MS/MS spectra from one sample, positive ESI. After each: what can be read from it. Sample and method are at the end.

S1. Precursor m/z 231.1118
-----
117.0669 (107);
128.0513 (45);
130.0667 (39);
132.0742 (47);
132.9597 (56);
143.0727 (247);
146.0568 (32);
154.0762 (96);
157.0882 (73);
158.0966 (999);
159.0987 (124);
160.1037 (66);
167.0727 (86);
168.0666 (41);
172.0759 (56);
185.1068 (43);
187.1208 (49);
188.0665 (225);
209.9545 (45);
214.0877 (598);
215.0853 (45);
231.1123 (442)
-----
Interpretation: Likely Tetrahydroharman-3-carboxylic acid, CC1NC(C(=O)O)Cc2c1[nH]c1ccccc21 (C13H14N2O2, [M+H]+). Likely class: Harmala alkaloids. A better scan would help confirm this. Estimated probability 0.79. Retention 1.8 min.
Chance of each structure for C13H14N2O2 [M+H]+: Tetrahydroharman-3-carboxylic acid, CC1NC(C(=O)O)Cc2c1[nH]c1ccccc21 0.79 | none of these 0.21
Peak assignments: 143.0727 C10H9N+• | 158.0966 C11H12N+ (C2H3NO2 lost) | 172.0759 C11H10NO+ (C2H5NO lost) | 185.1068 C12H13N2+ (CH2O2 lost) | 231.1123 C13H15N2O2+ precursor

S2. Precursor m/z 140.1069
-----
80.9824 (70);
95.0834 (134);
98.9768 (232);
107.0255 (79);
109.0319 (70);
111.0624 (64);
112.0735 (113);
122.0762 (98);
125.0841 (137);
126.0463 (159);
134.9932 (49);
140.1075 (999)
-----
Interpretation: Likely formula C8H13NO ([M+H]+, ion C8H14NO+). Retention 2.6 min.

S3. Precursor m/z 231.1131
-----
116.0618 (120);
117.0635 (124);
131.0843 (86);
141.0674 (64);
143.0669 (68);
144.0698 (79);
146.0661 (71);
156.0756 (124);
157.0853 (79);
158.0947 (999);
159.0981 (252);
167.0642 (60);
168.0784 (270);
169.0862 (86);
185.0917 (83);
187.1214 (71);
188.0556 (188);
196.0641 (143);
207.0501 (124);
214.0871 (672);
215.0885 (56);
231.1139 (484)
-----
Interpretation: Composition C13H15N2O2+; not identified further. A better scan would help confirm this. Much of the strong signal is not assigned to this ion. Retention 1.8 min.

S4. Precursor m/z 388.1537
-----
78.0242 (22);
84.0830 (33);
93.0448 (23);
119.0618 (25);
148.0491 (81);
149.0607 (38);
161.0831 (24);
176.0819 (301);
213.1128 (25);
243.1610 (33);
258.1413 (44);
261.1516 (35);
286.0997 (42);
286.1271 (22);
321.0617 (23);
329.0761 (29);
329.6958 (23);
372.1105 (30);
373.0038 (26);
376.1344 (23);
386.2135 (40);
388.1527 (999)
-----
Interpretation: Tentatively 4'-hydroxytrazodone, O=c1n(CCCN2CCN(c3ccc(O)c(Cl)c3)CC2)nc2ccccn12 or a related isomer (C19H22ClN5O2, [M+H]+). Estimated probability 0.50. Retention 2.5 min.
Chance of each structure for C19H22ClN5O2 [M+H]+: 4'-hydroxytrazodone, O=c1n(CCCN2CCN(c3ccc(O)c(Cl)c3)CC2)nc2ccccn12 0.15 | O=c1n(CCCN2CCN(c3ccc(Cl)cc3O)CC2)nc2ccccn12 (in silico) 0.04 | O=c1n(CCCN2CCN(c3ccc(Cl)c(O)c3)CC2)nc2ccccn12 (in silico) 0.03 | O=c1n(CCCN2CCN(c3cc(O)cc(Cl)c3)CC2)nc2ccccn12 (in silico) 0.03 | none of these 0.75
Peak assignments: 93.0448 C5H5N2+ | 119.0618 C6H12Cl+ | 148.0491 C7H6N3O+ | 161.0831 C7H14ClN2+ | 213.1128 C12H13N4+ | 286.0997 C17H17ClNO+ | 286.1271 C14H16N5O2+ | 388.1527 C19H23ClN5O2+ precursor

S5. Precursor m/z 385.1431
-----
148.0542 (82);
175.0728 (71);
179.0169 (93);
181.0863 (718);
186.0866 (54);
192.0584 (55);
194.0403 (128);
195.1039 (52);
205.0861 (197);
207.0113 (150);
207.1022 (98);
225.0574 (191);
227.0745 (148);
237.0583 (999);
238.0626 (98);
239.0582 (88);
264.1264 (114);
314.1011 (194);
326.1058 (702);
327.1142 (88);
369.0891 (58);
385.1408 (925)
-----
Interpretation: Ion formula probably C17H25N2O6S+. Estimated probability 0.72. Retention 1.9 min.
Peak assignments: 181.0863 C10H13O3+ | 195.1039 C8H19O3S+ | 205.0861 C12H13O3+ | 207.0113 C10H7O3S+ | 225.0574 C11H13O3S+ | 227.0745 C14H13NS+• | 237.0583 C12H13O3S+ | 239.0582 C8H15O6S+ | 264.1264 C11H22NO4S+ | 326.1058 C15H20NO5S+ (C2H5NO lost) | 385.1408 C17H25N2O6S+ precursor

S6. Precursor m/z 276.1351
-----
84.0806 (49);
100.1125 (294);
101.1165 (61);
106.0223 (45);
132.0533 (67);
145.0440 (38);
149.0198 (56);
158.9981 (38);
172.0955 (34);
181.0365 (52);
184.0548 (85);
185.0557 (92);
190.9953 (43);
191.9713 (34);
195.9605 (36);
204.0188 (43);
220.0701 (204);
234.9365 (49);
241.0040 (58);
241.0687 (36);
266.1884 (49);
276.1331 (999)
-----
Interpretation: By mass alone: 100.1125 C6H14N+, 84.0806 C5H10N+. No formula scored well. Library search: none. Retention 0.9 min.

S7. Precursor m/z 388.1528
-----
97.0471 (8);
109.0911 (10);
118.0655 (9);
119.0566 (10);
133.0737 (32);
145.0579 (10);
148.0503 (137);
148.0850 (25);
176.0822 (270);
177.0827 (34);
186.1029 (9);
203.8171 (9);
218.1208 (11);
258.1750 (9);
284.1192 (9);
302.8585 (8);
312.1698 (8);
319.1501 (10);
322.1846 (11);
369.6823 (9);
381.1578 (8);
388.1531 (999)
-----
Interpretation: Likely formula C19H22ClN5O2 ([M+H]+, ion C19H23ClN5O2+). A better scan would help confirm this. Estimated probability 0.71. Retention 2.5 min.
Chance of each structure for C19H22ClN5O2 [M+H]+: 4'-hydroxytrazodone, O=c1n(CCCN2CCN(c3ccc(O)c(Cl)c3)CC2)nc2ccccn12 0.10 | none of these 0.90
Peak assignments: 148.0503 C7H6N3O+ | 388.1531 C19H23ClN5O2+ precursor

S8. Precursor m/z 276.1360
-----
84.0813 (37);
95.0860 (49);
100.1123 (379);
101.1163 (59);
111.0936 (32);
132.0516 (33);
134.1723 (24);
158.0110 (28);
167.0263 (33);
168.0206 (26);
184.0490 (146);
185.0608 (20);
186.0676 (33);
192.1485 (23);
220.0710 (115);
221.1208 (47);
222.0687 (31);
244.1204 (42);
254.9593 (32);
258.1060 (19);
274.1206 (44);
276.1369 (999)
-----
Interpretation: By mass alone: 100.1123 C6H14N+, 95.0860 C7H11+, 84.0813 C5H10N+. No formula scored well. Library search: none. Retention 0.9 min.

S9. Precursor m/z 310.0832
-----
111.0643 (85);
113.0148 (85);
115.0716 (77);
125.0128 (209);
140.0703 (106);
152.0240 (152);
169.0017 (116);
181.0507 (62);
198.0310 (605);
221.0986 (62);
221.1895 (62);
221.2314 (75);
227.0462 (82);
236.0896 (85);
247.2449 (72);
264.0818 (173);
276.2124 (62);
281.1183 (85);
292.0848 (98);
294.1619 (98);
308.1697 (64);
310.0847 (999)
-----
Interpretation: Composition C15H17ClNO4+; not identified further. A better scan would help confirm this. Retention 2.0 min.

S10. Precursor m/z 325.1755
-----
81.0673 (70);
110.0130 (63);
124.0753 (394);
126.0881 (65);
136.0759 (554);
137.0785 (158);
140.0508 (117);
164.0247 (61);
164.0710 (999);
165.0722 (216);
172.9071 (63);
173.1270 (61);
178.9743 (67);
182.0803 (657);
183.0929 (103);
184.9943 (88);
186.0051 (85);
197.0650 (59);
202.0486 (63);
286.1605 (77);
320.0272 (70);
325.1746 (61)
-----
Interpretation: Ion formula probably C16H25N2O5+. Estimated probability 0.56. Retention 2.5 min.
Peak assignments: 124.0753 C7H10NO+ | 136.0759 C8H10NO+ | 164.0710 C9H10NO2+ | 173.1270 C8H17N2O2+ | 182.0803 C9H12NO3+ | 325.1746 C16H25N2O5+ precursor

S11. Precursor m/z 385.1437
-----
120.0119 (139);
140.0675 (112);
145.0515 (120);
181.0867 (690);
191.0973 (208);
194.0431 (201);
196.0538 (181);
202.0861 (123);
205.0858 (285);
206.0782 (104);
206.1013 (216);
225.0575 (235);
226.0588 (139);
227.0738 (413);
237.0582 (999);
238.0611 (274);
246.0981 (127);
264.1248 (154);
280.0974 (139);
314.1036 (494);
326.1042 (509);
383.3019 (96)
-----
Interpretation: Ion formula probably C17H25N2O6S+. A better scan would help confirm this. Estimated probability 0.70. Retention 1.9 min.
Peak assignments: 120.0119 C3H6NO2S+ | 145.0515 C9H7NO+• | 194.0431 C9H8NO4+ | 196.0538 C10H12O2S+• | 202.0861 C12H12NO2+ | 205.0858 C12H13O3+ | 206.1013 C8H16NO5+ | 225.0575 C11H13O3S+ | 226.0588 C9H10N2O5+• | 227.0738 C11H15O3S+ | 237.0582 C12H13O3S+ | 246.0981 C13H14N2O3+• | 264.1248 C11H22NO4S+ | 314.1036 C14H20NO5S+ (C3H5NO lost) | 326.1042 C15H20NO5S+ (C2H5NO lost)

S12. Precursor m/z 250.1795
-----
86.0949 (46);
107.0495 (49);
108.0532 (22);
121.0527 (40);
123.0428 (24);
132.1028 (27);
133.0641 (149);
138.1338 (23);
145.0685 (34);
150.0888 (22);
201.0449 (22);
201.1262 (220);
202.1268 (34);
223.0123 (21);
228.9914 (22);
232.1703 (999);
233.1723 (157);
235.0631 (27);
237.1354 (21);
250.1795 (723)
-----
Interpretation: Composition C15H24NO2+; not identified further. A better scan would help confirm this. Estimated probability 0.98. Retention 2.4 min.
Peak assignments: 107.0495 C7H7O+ | 133.0641 C9H9O+ | 201.1262 C14H17O+ (CH7NO lost) | 232.1703 C15H22NO+ (H2O lost) | 250.1795 C15H24NO2+ precursor

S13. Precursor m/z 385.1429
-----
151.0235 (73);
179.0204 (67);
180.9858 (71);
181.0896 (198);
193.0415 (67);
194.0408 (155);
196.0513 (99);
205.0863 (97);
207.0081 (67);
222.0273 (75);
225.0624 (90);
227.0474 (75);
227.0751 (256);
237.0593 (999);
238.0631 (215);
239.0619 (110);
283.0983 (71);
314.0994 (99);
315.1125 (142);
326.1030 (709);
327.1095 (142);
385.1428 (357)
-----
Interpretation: Ion formula probably C17H25N2O6S+. A better scan would help confirm this. Estimated probability 0.71. Retention 2.0 min.
Peak assignments: 151.0235 C4H7O6+ | 181.0896 C7H17O3S+ | 193.0415 C9H9N2OS+ | 205.0863 C12H13O3+ | 227.0474 C9H11N2O3S+ | 227.0751 C14H13NS+• | 237.0593 C15H11NS+• | 283.0983 C14H19O4S+ | 315.1125 C14H21NO5S+• | 326.1030 C15H20NO5S+ (C2H5NO lost) | 385.1428 C17H25N2O6S+ precursor

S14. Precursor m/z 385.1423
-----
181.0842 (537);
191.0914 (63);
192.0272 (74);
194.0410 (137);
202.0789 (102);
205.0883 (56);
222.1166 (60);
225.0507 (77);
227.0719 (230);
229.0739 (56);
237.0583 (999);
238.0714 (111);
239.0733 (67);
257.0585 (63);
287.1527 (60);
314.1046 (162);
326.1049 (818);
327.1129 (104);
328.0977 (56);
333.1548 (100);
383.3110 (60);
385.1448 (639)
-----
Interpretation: Candidate ion formulas, none certain: C17H25N2O6S+ (score 0.56, explains 84%). The first would be C17H24N2O6S as [M+H]+. Assuming C17H25N2O6S+: fragment formulas: 326.1049 C15H20NO5S+, 314.1046 C14H20NO5S+, 257.0585 C10H13N2O4S+, 239.0733 C12H15O3S+, 238.0714 C11H12NO5+, 237.0583 C12H13O3S+, 227.0719 C11H15O3S+, 225.0507 C9H9N2O5+, 205.0883 C9H17O3S+, 192.0272 C9H6NO4+, 191.0914 C8H15O5+, 181.0842 C10H13O3+. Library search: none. Retention 1.9 min.

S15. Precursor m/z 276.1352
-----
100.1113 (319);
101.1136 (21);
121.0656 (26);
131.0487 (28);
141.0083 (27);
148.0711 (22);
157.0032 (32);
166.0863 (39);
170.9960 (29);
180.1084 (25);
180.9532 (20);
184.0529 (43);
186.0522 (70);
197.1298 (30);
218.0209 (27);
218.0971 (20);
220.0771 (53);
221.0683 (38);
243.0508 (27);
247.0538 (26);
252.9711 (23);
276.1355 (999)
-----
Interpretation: By mass alone: 100.1113 C6H14N+. Candidate ion formulas, none certain: C12H23NO4P+ (score 0.10, explains 32%). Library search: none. Retention 0.9 min.

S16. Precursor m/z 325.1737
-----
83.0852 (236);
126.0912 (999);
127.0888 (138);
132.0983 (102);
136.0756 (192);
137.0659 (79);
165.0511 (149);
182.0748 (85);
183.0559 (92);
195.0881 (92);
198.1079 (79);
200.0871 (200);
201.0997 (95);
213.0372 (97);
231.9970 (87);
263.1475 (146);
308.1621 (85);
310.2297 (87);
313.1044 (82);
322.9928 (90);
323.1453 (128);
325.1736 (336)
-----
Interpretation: Ion formula probably C16H25N2O5+. A better scan would help confirm this. Estimated probability 0.69. Retention 2.6 min.
Peak assignments: 83.0852 C6H11+ | 126.0912 C7H12NO+ | 136.0756 C8H10NO+ | 325.1736 C16H25N2O5+ precursor

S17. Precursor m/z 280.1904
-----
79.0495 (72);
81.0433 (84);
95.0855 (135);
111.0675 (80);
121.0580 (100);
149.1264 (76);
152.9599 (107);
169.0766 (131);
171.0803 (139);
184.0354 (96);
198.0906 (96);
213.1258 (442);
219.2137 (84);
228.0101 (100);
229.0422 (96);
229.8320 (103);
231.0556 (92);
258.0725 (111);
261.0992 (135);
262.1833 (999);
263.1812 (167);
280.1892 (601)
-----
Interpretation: Ion formula probably C16H26NO3+. Retention 1.0 min.

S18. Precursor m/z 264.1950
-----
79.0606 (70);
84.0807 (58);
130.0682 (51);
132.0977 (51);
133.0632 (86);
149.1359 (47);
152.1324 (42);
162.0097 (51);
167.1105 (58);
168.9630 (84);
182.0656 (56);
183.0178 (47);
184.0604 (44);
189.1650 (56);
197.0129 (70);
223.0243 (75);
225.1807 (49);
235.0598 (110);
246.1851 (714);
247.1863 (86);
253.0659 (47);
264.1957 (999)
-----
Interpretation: Likely formula C16H25NO2 ([M+H]+, ion C16H26NO2+). Estimated probability 0.85. Retention 2.4 min.
Chance of each structure for C16H25NO2 [M+H]+: Desvenlafaxine, CN(C)CC(c1ccc(O)cc1)C1(O)CCCCC1 0.09 | Fawcettimine, CC1CC2CC(=O)C3CCCN4CCCC23C4(O)C1 0.06 | Lycodoline, CC1CC2CC(=O)C3CCCN4CCCC2(O)C34C1 0.05 | none of these 0.80
Peak assignments: 84.0807 C5H10N+ | 246.1851 C16H24NO+ (H2O lost) | 264.1957 C16H26NO2+ precursor

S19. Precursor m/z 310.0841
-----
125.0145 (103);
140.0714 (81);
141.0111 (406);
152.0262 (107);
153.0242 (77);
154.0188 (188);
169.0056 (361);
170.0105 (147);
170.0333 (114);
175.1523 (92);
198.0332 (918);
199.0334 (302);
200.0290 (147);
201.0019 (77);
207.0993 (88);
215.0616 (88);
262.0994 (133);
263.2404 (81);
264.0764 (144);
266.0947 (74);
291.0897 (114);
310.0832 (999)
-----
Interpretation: Candidate ion formulas, none certain: C13H16N3O4S+ (score 0.18, explains 70%). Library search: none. Retention 2.0 min.

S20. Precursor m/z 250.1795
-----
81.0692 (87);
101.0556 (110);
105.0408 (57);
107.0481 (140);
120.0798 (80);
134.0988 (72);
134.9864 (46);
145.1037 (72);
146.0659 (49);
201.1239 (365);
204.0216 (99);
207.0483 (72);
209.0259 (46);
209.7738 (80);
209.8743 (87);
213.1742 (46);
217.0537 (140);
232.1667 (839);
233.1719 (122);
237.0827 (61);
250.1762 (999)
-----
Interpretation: By mass alone: 120.0798 C8H10N+, 81.0692 C6H9+. No formula scored well. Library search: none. Retention 2.4 min.

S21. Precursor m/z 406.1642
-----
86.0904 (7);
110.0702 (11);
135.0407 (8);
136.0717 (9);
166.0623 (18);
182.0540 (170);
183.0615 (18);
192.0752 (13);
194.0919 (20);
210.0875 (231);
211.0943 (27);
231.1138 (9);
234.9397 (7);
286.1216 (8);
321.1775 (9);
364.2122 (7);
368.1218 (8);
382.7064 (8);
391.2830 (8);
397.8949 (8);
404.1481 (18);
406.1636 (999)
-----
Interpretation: Ion formula probably C19H25ClN5O3+. Estimated probability 0.57. Retention 2.6 min.
Peak assignments: 110.0702 C5H8N3+ | 136.0717 C3H10N3O3+ | 166.0623 C6H13ClNO2+ | 192.0752 C9H10N3O2+ | 194.0919 C9H12N3O2+ | 211.0943 C6H16ClN4O2+ | 231.1138 C12H20ClO2+ | 406.1636 C19H25ClN5O3+ precursor

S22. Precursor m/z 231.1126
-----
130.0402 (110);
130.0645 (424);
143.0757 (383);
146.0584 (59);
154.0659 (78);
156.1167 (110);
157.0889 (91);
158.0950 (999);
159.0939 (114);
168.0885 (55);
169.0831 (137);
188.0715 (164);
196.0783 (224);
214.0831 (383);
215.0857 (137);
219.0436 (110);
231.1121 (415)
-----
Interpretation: Composition C13H15N2O2+; not identified further. A better scan would help confirm this. Retention 2.2 min.

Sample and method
Organism: Homo sapiens
MS platform: maXis
Method: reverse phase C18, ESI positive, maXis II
Material: feces
Extract: methanol-water (1:1)
Clinical group: healthy
Dataset: twin study
